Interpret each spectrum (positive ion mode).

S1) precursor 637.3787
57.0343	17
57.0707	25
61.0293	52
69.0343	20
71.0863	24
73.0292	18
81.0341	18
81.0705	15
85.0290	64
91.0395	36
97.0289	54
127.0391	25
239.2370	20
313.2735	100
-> Best ion formula, uncertain: C31H57O13+. CE 27.5.
Annotated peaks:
  m/z 313.2735 C19H37O3+
  m/z 239.2370 C16H31O+
  m/z 127.0391 C6H7O3+
  m/z 97.0289 C5H5O2+
  m/z 91.0395 C3H7O3+
  m/z 85.0290 C4H5O2+
  m/z 81.0705 C6H9+
  m/z 81.0341 C5H5O+
  m/z 73.0292 C3H5O2+
  m/z 71.0863 C5H11+
  m/z 69.0343 C4H5O+
  m/z 61.0293 C2H5O2+
  m/z 57.0707 C4H9+
  m/z 57.0343 C3H5O+

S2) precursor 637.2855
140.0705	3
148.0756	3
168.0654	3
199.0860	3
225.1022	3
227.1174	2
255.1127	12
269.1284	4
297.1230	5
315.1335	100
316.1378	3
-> Best ion formula, uncertain: C33H41N4O9+. (p = 0.68). CE 27.5.
Annotated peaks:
  m/z 315.1335 C17H19N2O4+
  m/z 297.1230 C17H17N2O3+
  m/z 255.1127 C15H15N2O2+

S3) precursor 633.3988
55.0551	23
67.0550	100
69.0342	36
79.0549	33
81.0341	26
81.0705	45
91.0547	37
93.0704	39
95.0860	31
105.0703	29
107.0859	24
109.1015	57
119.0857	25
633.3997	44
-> Fragments with one fitting formula: 119.0857 C9H11+, 109.1015 C8H13+, 107.0859 C8H11+, 105.0703 C8H9+, 95.0860 C7H11+, 93.0704 C7H9+, 91.0547 C7H7+. Commonly read as 91.0547 (benzyl or tropylium), though other structures fit. No formula scored well. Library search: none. CE 27.5.

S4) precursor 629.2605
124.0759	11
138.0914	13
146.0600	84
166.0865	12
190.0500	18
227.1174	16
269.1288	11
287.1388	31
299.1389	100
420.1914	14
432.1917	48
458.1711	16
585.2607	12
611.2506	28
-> Mass differences fit H2O to 611.2506. Fragments with one fitting formula: 166.0865 C9H12NO2+, 138.0914 C8H12NO+, 124.0759 C7H10NO+. Formula candidates: C34H37N4O8+ (92% of fragment height). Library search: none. CE 27.5.

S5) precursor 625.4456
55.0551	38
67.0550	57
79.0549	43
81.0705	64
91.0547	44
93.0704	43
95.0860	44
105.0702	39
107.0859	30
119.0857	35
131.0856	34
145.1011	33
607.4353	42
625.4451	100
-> Best ion formula, uncertain: C39H61O6+. (p = 0.81). CE 27.5.
Annotated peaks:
  m/z 625.4451 C39H61O6+ (precursor)
  m/z 607.4353 C39H59O5+
  m/z 145.1011 C11H13+
  m/z 131.0856 C10H11+
  m/z 119.0857 C9H11+
  m/z 107.0859 C8H11+
  m/z 105.0702 C8H9+
  m/z 95.0860 C7H11+
  m/z 93.0704 C7H9+
  m/z 91.0547 C7H7+
  m/z 81.0705 C6H9+
  m/z 79.0549 C6H7+
  m/z 67.0550 C5H7+
  m/z 55.0551 C4H7+

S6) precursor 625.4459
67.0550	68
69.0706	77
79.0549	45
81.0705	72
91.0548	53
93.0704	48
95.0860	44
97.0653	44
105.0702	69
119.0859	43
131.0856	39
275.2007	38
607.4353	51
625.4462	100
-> Best ion formula, uncertain: C39H61O6+. (p = 0.81). CE 27.5.
Annotated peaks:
  m/z 625.4462 C39H61O6+ (precursor)
  m/z 607.4353 C39H59O5+
  m/z 275.2007 C18H27O2+
  m/z 131.0856 C10H11+
  m/z 119.0859 C9H11+
  m/z 105.0702 C8H9+
  m/z 97.0653 C6H9O+
  m/z 95.0860 C7H11+
  m/z 93.0704 C7H9+
  m/z 91.0548 C7H7+
  m/z 81.0705 C6H9+
  m/z 79.0549 C6H7+
  m/z 69.0706 C5H9+
  m/z 67.0550 C5H7+

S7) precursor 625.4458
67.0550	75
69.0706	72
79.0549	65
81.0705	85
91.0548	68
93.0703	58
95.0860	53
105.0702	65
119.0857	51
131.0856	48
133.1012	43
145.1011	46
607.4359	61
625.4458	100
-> Best ion formula, uncertain: C39H61O6+. (p = 0.81). CE 27.5.
Annotated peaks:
  m/z 625.4458 C39H61O6+ (precursor)
  m/z 607.4359 C39H59O5+
  m/z 145.1011 C11H13+
  m/z 133.1012 C10H13+
  m/z 131.0856 C10H11+
  m/z 119.0857 C9H11+
  m/z 105.0702 C8H9+
  m/z 95.0860 C7H11+
  m/z 93.0703 C7H9+
  m/z 91.0548 C7H7+
  m/z 81.0705 C6H9+
  m/z 79.0549 C6H7+
  m/z 69.0706 C5H9+
  m/z 67.0550 C5H7+

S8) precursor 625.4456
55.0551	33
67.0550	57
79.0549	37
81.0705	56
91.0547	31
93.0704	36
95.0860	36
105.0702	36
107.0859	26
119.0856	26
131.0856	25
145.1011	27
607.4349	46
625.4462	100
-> Best ion formula, uncertain: C39H61O6+. (p = 0.81). CE 27.5.
Annotated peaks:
  m/z 625.4462 C39H61O6+ (precursor)
  m/z 607.4349 C39H59O5+
  m/z 145.1011 C11H13+
  m/z 131.0856 C10H11+
  m/z 119.0856 C9H11+
  m/z 107.0859 C8H11+
  m/z 105.0702 C8H9+
  m/z 95.0860 C7H11+
  m/z 93.0704 C7H9+
  m/z 91.0547 C7H7+
  m/z 81.0705 C6H9+
  m/z 79.0549 C6H7+
  m/z 67.0550 C5H7+
  m/z 55.0551 C4H7+

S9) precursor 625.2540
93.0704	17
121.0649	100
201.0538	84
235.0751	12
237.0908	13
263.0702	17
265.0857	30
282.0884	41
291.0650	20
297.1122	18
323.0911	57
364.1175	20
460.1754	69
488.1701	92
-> Tentatively Cannabisin D, COc1cc(C2c3cc(O)c(OC)cc3C=C(C(=O)NCCc3ccc(O)cc3)C2C(=O)NCCc2ccc(O)cc2)ccc1O or a related isomer (C36H36N2O8, [M+H]+). (p = 0.52). CE 27.5.
Annotated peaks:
  m/z 488.1701 C28H26NO7+
  m/z 460.1754 C27H26NO6+
  m/z 364.1175 C21H18NO5+
  m/z 323.0911 C19H15O5+
  m/z 297.1122 C18H17O4+
  m/z 291.0650 C18H11O4+
  m/z 282.0884 C17H14O4+•
  m/z 265.0857 C17H13O3+
  m/z 263.0702 C17H11O3+
  m/z 237.0908 C16H13O2+
  m/z 235.0751 C16H11O2+
  m/z 121.0649 C8H9O+
  m/z 93.0704 C7H9+
Candidates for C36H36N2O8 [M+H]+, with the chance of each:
  Cannabisin D, COc1cc(C2c3cc(O)c(OC)cc3C=C(C(=O)NCCc3ccc(O)cc3)C2C(=O)NCCc2ccc(O)cc2)ccc1O (0.32)
  COc1cc(C2c3cc(O)c(OC)cc3C(=CC(=O)NCCc3ccc(O)cc3)C2C(=O)NCCc2ccc(O)cc2)ccc1O (0.08)
  Grossamide or its isomer, COc1cc(C2Oc3c(OC)cc(C=CC(=O)NCCc4ccc(O)cc4)cc3C2C(=O)NCCc2ccc(O)cc2)ccc1O (0.06)
  Heliotropamide, COc1cc(C=C2C(=O)N(CCc3ccc(O)cc3)C(c3ccc(O)c(OC)c3)C2C(=O)NCCc2ccc(O)cc2)ccc1O (0.03)
  COc1cc(C=C(C(=O)NCCc2ccc(O)cc2)C(=Cc2ccc(O)c(OC)c2)C(=O)NCCc2ccc(O)cc2)ccc1O (0.03)
  other (0.48)

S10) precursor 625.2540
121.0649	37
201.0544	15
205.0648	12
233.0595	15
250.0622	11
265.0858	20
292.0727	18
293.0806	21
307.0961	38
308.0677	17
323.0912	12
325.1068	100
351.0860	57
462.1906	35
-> Tentatively Grossamide or its isomer, COc1cc(C2Oc3c(OC)cc(C=CC(=O)NCCc4ccc(O)cc4)cc3C2C(=O)NCCc2ccc(O)cc2)ccc1O (C36H36N2O8, [M+H]+). (p = 0.54). CE 27.5.
Annotated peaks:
  m/z 462.1906 C27H28NO6+
  m/z 351.0860 C20H15O6+
  m/z 325.1068 C19H17O5+
  m/z 323.0912 C19H15O5+
  m/z 308.0677 C18H12O5+•
  m/z 307.0961 C19H15O4+
  m/z 293.0806 C18H13O4+
  m/z 292.0727 C18H12O4+•
  m/z 265.0858 C17H13O3+
  m/z 250.0622 C16H10O3+•
  m/z 233.0595 C16H9O2+
  m/z 205.0648 C15H9O+
  m/z 201.0544 C12H9O3+
  m/z 121.0649 C8H9O+
Candidates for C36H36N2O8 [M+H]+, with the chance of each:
  Grossamide or its isomer, COc1cc(C2Oc3c(OC)cc(C=CC(=O)NCCc4ccc(O)cc4)cc3C2C(=O)NCCc2ccc(O)cc2)ccc1O (0.54)
  COc1cc(C=C(C(=O)NCCc2ccc(O)cc2)C(=Cc2ccc(O)c(OC)c2)C(=O)NCCc2ccc(O)cc2)ccc1O (0.03)
  other (0.43)

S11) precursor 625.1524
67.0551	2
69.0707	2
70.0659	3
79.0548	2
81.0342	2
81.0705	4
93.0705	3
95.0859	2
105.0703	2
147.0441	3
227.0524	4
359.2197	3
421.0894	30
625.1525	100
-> Fragments with one fitting formula: 105.0703 C8H9+, 95.0859 C7H11+. No formula scored well. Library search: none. CE 27.5.

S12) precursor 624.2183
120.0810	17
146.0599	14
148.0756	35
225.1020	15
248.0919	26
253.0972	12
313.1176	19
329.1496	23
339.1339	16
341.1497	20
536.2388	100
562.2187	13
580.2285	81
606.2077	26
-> Mass differences fit H2O to 606.2077, CO2 to 580.2285. Formula candidates: C31H34N3O11+ (100% of fragment height). Top candidate: [M+H]+ of C31H33N3O11. Under C31H34N3O11+: fragment formulas: 606.2077 C31H32N3O10+, 580.2285 C30H34N3O9+, 562.2187 C30H32N3O8+, 536.2388 C29H34N3O7+, 341.1497 C19H21N2O4+, 339.1339 C19H19N2O4+, 329.1496 C18H21N2O4+, 313.1176 C17H17N2O4+, 253.0972 C15H13N2O2+, 248.0919 C13H14NO4+, 225.1020 C14H13N2O+, 148.0756 C9H10NO+, 146.0599 C9H8NO+, 120.0810 C8H10N+. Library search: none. CE 27.5.

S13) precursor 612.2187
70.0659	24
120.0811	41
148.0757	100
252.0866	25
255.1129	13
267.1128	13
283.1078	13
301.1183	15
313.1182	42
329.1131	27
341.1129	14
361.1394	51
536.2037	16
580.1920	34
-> Fragments with one fitting formula: 120.0811 C8H10N+. Commonly read as 120.0811 (phenylalanine immonium), though other structures fit. Formula candidates: C30H34N3O11+ (95% of fragment height). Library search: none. CE 27.5.

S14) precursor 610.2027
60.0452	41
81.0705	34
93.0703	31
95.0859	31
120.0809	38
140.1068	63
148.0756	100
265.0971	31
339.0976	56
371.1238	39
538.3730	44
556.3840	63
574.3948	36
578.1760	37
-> Fragments with one fitting formula: 140.1068 C8H14NO+, 120.0809 C8H10N+, 95.0859 C7H11+, 93.0703 C7H9+. Commonly read as 120.0809 (phenylalanine immonium), though other structures fit. No formula scored well. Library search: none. CE 27.5.

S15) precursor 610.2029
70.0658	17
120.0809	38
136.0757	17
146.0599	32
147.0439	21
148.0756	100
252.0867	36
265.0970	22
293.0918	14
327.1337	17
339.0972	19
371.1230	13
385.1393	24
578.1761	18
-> Formula candidates: C30H32N3O11+ (88% of fragment height). Top candidate: [M+H]+ of C30H31N3O11. Under C30H32N3O11+: fragments: 578.1761 C29H28N3O10+, 385.1393 C20H21N2O6+, 339.0972 C18H15N2O5+, 327.1337 C18H19N2O4+, 293.0918 C17H13N2O3+, 265.0970 C16H13N2O2+, 252.0867 C12H14NO5+, 148.0756 C9H10NO+, 147.0439 C9H7O2+, 146.0599 C9H8NO+, 136.0757 C8H10NO+, 120.0809 C8H10N+, 70.0658 C4H8N+. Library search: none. CE 27.5.

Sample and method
Species named by the depositors: Vachellia farnesiana
Acquired on: Q Exactive
Title: Reference metabolome of Vachellia farnesiana, several tissues, redundant spectra removed
